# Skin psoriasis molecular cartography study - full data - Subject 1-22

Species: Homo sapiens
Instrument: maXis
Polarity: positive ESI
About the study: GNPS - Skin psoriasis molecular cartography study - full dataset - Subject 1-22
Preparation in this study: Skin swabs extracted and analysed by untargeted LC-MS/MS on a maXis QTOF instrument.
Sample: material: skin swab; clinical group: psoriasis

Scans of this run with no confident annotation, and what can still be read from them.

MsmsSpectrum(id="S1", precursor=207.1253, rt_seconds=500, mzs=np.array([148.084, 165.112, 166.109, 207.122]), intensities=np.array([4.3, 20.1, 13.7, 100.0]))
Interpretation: Tentative composition C10H15N4O+. This scan alone may not settle the call.

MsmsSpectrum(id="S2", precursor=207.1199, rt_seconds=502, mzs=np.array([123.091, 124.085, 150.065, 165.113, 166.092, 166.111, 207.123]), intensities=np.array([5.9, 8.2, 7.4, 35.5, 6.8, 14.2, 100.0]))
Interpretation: Tentative composition C8H16N4NaO+. This ion alone may not settle the call. Confidence 0.68.
Assigned peaks: 123.091: C7H11N2+ (loss of CH5N2NaO); 124.085: C4H11N3Na+ (loss of C4H5NO); 165.113: C8H13N4+ (loss of H3NaO); 207.123: C8H16N4NaO+ (precursor)

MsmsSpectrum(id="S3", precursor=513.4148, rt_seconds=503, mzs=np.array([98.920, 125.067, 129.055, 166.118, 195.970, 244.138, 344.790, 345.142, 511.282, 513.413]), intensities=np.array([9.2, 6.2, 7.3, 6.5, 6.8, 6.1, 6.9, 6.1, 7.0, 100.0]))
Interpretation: Tentative composition C28H58NaO6+. This ion alone may not settle the call.

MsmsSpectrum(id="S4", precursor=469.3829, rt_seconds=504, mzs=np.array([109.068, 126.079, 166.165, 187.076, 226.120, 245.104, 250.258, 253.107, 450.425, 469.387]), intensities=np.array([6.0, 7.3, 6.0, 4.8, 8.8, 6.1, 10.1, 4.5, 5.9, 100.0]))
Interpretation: Tentative composition C26H54NaO5+. This ion alone may not settle the call.

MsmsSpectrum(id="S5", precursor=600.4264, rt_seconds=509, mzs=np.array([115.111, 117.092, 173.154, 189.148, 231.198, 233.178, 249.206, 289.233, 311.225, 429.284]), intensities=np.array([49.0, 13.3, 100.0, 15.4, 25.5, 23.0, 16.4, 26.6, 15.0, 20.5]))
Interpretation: Small ions: 117.092 C6H13O2+.

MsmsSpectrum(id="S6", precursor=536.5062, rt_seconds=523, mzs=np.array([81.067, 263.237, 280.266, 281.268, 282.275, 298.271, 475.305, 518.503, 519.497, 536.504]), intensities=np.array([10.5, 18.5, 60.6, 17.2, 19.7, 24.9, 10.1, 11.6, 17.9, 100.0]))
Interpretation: Tentative composition C34H66NO3+. This scan alone may not settle the call.

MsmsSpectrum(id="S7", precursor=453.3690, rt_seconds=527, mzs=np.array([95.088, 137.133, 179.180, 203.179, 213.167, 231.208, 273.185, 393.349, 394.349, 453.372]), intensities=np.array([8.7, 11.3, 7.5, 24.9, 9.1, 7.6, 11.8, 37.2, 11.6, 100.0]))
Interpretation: The ion is C31H49O2+. This scan alone may not settle the call.

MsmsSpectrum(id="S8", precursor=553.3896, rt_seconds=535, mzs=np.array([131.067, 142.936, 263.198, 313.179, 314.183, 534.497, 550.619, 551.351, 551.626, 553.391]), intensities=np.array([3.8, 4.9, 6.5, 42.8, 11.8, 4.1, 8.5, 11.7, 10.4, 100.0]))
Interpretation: Tentatively vitamin e succinate, Cc1c(C)c2c(c(C)c1OC(=O)CCC(=O)O)CCC(C)(CCCC(C)CCCC(C)CCCC(C)C)O2 or a related isomer (C33H54O5, [M+Na]+). This scan alone may not settle the call. Confidence 0.53.
Assigned peaks: 263.198: C15H28NaO2+; 553.391: C33H54NaO5+ (precursor)
Candidates for C33H54O5 [M+Na]+, with the chance of each: vitamin e succinate, Cc1c(C)c2c(c(C)c1OC(=O)CCC(=O)O)CCC(C)(CCCC(C)CCCC(C)CCCC(C)C)O2 53%; not listed 47%

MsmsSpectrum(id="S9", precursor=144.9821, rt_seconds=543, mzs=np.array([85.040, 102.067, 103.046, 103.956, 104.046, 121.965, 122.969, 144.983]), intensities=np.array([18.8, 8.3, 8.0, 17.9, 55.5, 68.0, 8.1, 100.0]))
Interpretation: Reads as inorganic or metal-containing ion. Confidence 0.80.

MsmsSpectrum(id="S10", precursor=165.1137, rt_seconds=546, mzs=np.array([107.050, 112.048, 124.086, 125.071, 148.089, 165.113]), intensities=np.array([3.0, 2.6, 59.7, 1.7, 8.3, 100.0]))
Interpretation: Tentative composition C8H13N4+. This scan alone may not settle the call. Confidence 0.80.
Assigned peaks: 124.086: C6H10N3+ (loss of C2H3N); 165.113: C8H13N4+ (precursor)

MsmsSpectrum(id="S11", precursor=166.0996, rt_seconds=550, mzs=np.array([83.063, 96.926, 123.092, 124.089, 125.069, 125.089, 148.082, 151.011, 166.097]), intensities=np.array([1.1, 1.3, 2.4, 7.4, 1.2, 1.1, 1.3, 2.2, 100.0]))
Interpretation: Losses from the precursor: C2H2O to 124.089. Small ions: 123.092 C7H11N2+.

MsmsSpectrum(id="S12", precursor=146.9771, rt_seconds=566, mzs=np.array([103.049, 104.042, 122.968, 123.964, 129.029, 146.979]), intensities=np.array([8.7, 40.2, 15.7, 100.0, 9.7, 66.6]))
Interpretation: Reads as inorganic or metal-containing ion. This scan alone may not settle the call. Confidence 0.63.

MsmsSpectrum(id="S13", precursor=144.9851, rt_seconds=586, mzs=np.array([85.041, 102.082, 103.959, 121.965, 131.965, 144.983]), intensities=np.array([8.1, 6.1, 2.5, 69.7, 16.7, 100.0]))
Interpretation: Reads as inorganic or metal-containing ion. This scan alone may not settle the call. Confidence 0.62.

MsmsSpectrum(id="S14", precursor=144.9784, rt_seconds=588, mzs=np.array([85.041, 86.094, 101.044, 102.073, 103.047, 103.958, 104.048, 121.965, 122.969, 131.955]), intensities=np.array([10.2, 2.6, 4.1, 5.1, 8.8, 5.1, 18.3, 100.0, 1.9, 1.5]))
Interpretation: Reads as inorganic or metal-containing ion. Confidence 0.80.

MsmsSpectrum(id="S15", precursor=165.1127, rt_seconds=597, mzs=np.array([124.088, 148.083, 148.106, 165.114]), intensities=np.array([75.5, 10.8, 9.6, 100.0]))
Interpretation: Tentative composition C8H13N4+. Confidence 0.89.
Assigned peaks: 124.088: C6H10N3+ (loss of C2H3N); 165.114: C8H13N4+ (precursor)

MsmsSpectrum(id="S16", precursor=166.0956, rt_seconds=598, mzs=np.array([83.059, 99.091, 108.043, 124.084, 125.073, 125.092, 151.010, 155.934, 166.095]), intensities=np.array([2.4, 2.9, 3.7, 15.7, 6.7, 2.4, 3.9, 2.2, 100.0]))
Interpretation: Tentative composition C6H13N3NaO+. This scan alone may not settle the call. Confidence 0.53.
Assigned peaks: 83.059: C2H8N2Na+ (loss of C4H5NO); 99.091: C5H11N2+ (loss of CH2NNaO); 108.043: C4H7NNaO+ (loss of C2H6N2); 124.084: C4H11N3Na+ (loss of C2H2O); 166.095: C6H13N3NaO+ (precursor)
